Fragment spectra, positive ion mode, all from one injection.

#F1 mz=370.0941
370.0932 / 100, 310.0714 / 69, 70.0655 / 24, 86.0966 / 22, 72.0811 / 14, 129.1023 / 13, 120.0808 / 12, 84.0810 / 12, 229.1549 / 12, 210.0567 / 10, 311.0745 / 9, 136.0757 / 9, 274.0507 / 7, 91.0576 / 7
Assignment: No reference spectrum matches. No confident formula. Fragments with one fitting formula: 120.0808 C8H10N+, 86.0966 C5H12N+, 84.0810 C5H10N+, 72.0811 C4H10N+, 70.0655 C4H8N+. Commonly read as 120.0808 (phenylalanine immonium), 86.0966 (leucine or isoleucine immonium), 84.0810 (lysine or pipecolate immonium), though other structures fit. Retention time: 1.7 min.

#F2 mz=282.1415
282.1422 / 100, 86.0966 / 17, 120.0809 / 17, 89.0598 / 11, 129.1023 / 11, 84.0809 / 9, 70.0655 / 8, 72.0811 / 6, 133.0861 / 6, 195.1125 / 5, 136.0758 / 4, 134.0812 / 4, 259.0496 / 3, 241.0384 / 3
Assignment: C11H21N3NaO4+; most likely C11H21N3O4 as [M+Na]+. No structure assigned. Another ion of the same compound would help confirm this. Estimated probability 0.80. Retention time: 1.7 min.
Peaks:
- 282.1422 = C11H21N3NaO4+ (precursor)
- 195.1125 = C10H15N2O2+ loss of CH6NNaO2
- 136.0758 = C8H10NO+ loss of C3H11N2NaO3
- 134.0812 = C5H12NO3+ loss of C6H9N2NaO
- 133.0861 = C6H13O3+ loss of C5H8N3NaO
- 129.1023 = C6H13N2O+ loss of C5H8NNaO3
- 120.0809 = C8H10N+ loss of C3H11N2NaO4
- 89.0598 = C4H9O2+ loss of C7H12N3NaO2
- 86.0966 = C5H12N+ loss of C6H9N2NaO4
- 84.0809 = C5H10N+ loss of C6H11N2NaO4
- 72.0811 = C4H10N+
- 70.0655 = C4H8N+

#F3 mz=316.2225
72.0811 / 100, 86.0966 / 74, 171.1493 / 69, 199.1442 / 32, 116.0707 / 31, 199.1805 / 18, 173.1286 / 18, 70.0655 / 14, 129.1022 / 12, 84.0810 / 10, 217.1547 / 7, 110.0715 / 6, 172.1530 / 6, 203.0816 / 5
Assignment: Tentatively CC(C)C(N)C(=O)NC(C(=O)NC(C(=O)O)C(C)C)C(C)C or a related isomer (C15H29N3O4, [M+H]+). Likely class: Polypeptides. Estimated probability 0.69. Retention time: 1.7 min.
Candidates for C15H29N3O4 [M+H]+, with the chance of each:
- CC(C)C(N)C(=O)NC(C(=O)NC(C(=O)O)C(C)C)C(C)C, p=69%
- not listed, p=31%
Peaks:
- 217.1547 = C10H21N2O3+ loss of C5H9NO
- 199.1805 = C11H23N2O+ loss of C4H7NO3
- 199.1442 = C10H19N2O2+ loss of C5H11NO2
- 173.1286 = C8H17N2O2+ loss of C7H13NO2
- 171.1493 = C9H19N2O+ loss of C6H11NO3
- 129.1022 = C6H13N2O+ loss of C9H17NO3
- 116.0707 = C5H10NO2+
- 110.0715 = C5H8N3+
- 86.0966 = C5H12N+
- 84.0810 = C5H10N+
- 72.0811 = C4H10N+
- 70.0655 = C4H8N+

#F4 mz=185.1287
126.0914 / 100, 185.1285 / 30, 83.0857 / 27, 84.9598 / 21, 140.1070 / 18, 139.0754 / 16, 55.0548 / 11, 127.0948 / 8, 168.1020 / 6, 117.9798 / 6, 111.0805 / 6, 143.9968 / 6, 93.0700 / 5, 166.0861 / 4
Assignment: C9H17N2O2+; most likely C9H16N2O2 as [M+H]+. No structure assigned. A better scan would help confirm this. Estimated probability 0.71. Retention time: 1.7 min.
Peaks:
- 185.1285 = C9H17N2O2+ (precursor)
- 168.1020 = C9H14NO2+ loss of NH3
- 140.1070 = C8H14NO+ loss of CH3NO
- 139.0754 = C8H11O2+ loss of CH6N2
- 126.0914 = C7H12NO+ loss of C2H5NO
- 111.0805 = C7H11O+ loss of C2H6N2O
- 93.0700 = C7H9+ loss of C2H8N2O2
- 83.0857 = C6H11+ loss of C3H6N2O2
- 55.0548 = C4H7+ loss of C5H10N2O2

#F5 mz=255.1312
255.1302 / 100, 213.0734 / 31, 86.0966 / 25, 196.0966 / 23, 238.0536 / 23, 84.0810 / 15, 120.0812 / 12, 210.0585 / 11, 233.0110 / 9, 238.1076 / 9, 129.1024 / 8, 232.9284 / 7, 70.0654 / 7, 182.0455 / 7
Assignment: Ion formula probably C10H20N2NaO4+. Retention time: 1.7 min.

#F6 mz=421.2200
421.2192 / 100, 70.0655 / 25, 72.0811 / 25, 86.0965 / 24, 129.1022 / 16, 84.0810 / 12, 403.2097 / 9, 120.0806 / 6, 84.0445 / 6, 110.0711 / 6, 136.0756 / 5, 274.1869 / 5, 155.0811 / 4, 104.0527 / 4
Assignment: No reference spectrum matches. Formula candidates: C19H29N6O5+ (score 0.44, explains 93%). Losses from the precursor: H2O to 403.2097. Fragments with one fitting formula: 120.0806 C8H10N+, 110.0711 C5H8N3+, 86.0965 C5H12N+, 84.0810 C5H10N+, 84.0445 C4H6NO+, 72.0811 C4H10N+, 70.0655 C4H8N+. Commonly read as 120.0806 (phenylalanine immonium), 110.0711 (histidine immonium), 86.0965 (leucine or isoleucine immonium), though other structures fit. Retention time: 1.7 min.

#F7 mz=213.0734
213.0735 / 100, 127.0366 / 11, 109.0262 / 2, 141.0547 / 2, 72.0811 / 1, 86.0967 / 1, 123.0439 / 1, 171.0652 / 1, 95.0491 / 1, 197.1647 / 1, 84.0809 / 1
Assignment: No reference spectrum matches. No confident formula. Retention time: 1.7 min.

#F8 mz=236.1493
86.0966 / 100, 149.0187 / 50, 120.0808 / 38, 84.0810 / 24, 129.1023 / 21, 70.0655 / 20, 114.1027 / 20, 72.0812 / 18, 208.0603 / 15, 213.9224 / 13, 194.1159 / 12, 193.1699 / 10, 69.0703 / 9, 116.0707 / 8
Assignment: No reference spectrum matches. No confident formula. Fragments with one fitting formula: 116.0707 C5H10NO2+, 86.0966 C5H12N+, 84.0810 C5H10N+, 72.0812 C4H10N+, 70.0655 C4H8N+, 69.0703 C5H9+. Commonly read as 86.0966 (leucine or isoleucine immonium), 84.0810 (lysine or pipecolate immonium), 70.0655 (proline immonium), though other structures fit. Retention time: 1.7 min.

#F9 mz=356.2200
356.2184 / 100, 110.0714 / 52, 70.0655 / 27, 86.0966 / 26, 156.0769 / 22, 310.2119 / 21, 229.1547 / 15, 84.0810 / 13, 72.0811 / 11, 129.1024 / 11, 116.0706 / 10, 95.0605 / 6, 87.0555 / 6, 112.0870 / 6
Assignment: Ion formula probably C17H30N3O5+. A better scan would help confirm this. Estimated probability 0.60. Retention time: 1.7 min.
Peaks:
- 356.2184 = C17H30N3O5+ (precursor)
- 310.2119 = C16H28N3O3+ loss of CH2O2
- 229.1547 = C11H21N2O3+ loss of C6H9NO2
- 156.0769 = C6H10N3O2+
- 129.1024 = C6H13N2O+
- 116.0706 = C5H10NO2+
- 112.0870 = C5H10N3+
- 110.0714 = C5H8N3+
- 95.0605 = C5H7N2+
- 87.0555 = C3H7N2O+
- 86.0966 = C5H12N+
- 84.0810 = C5H10N+
- 72.0811 = C4H10N+
- 70.0655 = C4H8N+

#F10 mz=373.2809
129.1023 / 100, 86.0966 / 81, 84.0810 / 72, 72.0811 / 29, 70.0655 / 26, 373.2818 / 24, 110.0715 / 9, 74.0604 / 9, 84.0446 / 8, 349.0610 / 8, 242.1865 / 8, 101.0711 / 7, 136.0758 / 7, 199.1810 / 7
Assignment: Tentatively Lys-Ile-Leu, CCC(C)C(NC(=O)C(N)CCCCN)C(=O)NC(CC(C)C)C(=O)O or a related isomer (C18H36N4O4, [M+H]+). Likely class: Polypeptides. Estimated probability 0.52. Retention time: 1.7 min.
Peaks:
- 373.2818 = C18H37N4O4+ (precursor)
- 242.1865 = C12H24N3O2+ loss of C6H13NO2
- 199.1810 = C11H23N2O+ loss of C7H14N2O3
- 136.0758 = C8H10NO+
- 129.1023 = C6H13N2O+
- 110.0715 = C5H8N3+
- 101.0711 = C4H9N2O+
- 86.0966 = C5H12N+
- 84.0810 = C5H10N+
- 84.0446 = C4H6NO+
- 74.0604 = C3H8NO+
- 72.0811 = C4H10N+
- 70.0655 = C4H8N+

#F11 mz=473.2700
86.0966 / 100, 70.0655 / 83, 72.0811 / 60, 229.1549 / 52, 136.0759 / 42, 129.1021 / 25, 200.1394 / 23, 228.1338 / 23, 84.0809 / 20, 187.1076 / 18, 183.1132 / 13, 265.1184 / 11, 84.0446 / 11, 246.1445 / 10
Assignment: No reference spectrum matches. No confident formula. Fragments with one fitting formula: 86.0966 C5H12N+, 84.0809 C5H10N+, 84.0446 C4H6NO+, 72.0811 C4H10N+, 70.0655 C4H8N+. Commonly read as 86.0966 (leucine or isoleucine immonium), 84.0809 (lysine or pipecolate immonium), 70.0655 (proline immonium), though other structures fit. Retention time: 1.7 min.

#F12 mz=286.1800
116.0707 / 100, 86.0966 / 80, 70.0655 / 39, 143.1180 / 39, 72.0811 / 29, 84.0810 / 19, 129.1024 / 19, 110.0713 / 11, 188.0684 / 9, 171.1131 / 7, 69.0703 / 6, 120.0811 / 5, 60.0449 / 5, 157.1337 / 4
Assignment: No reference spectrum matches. Formula candidates: C18H24NO2+ (score 0.44, explains 64%). Fragments with one fitting formula: 120.0811 C8H10N+, 116.0707 C5H10NO2+, 86.0966 C5H12N+, 84.0810 C5H10N+, 72.0811 C4H10N+, 70.0655 C4H8N+, 69.0703 C5H9+, 60.0449 C2H6NO+. Commonly read as 86.0966 (leucine or isoleucine immonium), 84.0810 (lysine or pipecolate immonium), 70.0655 (proline immonium), though other structures fit. Retention time: 1.7 min.

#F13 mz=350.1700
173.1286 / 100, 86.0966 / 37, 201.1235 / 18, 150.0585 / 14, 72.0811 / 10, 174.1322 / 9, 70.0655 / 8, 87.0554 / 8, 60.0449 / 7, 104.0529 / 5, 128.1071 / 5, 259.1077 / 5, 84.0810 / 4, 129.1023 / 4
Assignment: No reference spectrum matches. No confident formula. Fragments with one fitting formula: 87.0554 C3H7N2O+, 86.0966 C5H12N+, 72.0811 C4H10N+, 70.0655 C4H8N+, 60.0449 C2H6NO+. Commonly read as 86.0966 (leucine or isoleucine immonium), though other structures fit. Retention time: 1.8 min.

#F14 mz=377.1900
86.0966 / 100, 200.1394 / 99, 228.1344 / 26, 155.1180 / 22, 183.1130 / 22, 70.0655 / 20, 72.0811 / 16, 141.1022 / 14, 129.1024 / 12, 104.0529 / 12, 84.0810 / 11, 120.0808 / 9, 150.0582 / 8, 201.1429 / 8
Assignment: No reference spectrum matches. No confident formula. Fragments with one fitting formula: 120.0808 C8H10N+, 86.0966 C5H12N+, 84.0810 C5H10N+, 72.0811 C4H10N+, 70.0655 C4H8N+. Commonly read as 86.0966 (leucine or isoleucine immonium), 70.0655 (proline immonium), though other structures fit. Retention time: 1.8 min.

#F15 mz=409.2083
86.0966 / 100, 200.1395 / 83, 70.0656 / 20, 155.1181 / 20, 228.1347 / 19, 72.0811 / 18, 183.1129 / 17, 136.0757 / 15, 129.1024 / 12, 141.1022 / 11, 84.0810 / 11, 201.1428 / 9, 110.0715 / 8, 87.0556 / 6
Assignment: Tentatively Asn-Ile-Tyr, CCC(C)C(NC(=O)C(N)CC(N)=O)C(=O)NC(Cc1ccc(O)cc1)C(=O)O or a related isomer (C19H28N4O6, [M+H]+). Likely class: Polypeptides. Estimated probability 0.52. Retention time: 1.8 min.
Candidates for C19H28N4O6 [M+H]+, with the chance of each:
- Asn-Ile-Tyr, CCC(C)C(NC(=O)C(N)CC(N)=O)C(=O)NC(Cc1ccc(O)cc1)C(=O)O, p=18%
- Asn-Leu-Tyr, CC(C)CC(NC(=O)C(N)CC(N)=O)C(=O)NC(Cc1ccc(O)cc1)C(=O)O, p=4%
- Ile-Asn-Tyr, CCC(C)C(N)C(=O)NC(CC(N)=O)C(=O)NC(Cc1ccc(O)cc1)C(=O)O, p=4%
- not listed, p=74%
Peaks:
- 228.1347 = C10H18N3O3+ loss of C9H11NO3
- 200.1395 = C9H18N3O2+
- 183.1129 = C9H15N2O2+
- 155.1181 = C8H15N2O+
- 141.1022 = C7H13N2O+
- 136.0757 = C8H10NO+
- 129.1024 = C6H13N2O+
- 110.0715 = C5H8N3+
- 87.0556 = C3H7N2O+
- 86.0966 = C5H12N+
- 84.0810 = C5H10N+
- 72.0811 = C4H10N+
- 70.0656 = C4H8N+

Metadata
Organism: Rattus norvegicus
MS platform: Q Exactive
Preparation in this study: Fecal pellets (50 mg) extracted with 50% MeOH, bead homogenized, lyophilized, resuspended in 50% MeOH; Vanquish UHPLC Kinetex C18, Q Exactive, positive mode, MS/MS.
Material: feces
Project: ONR RatStudy
Keywords: Sleep Deprivation
MassIVE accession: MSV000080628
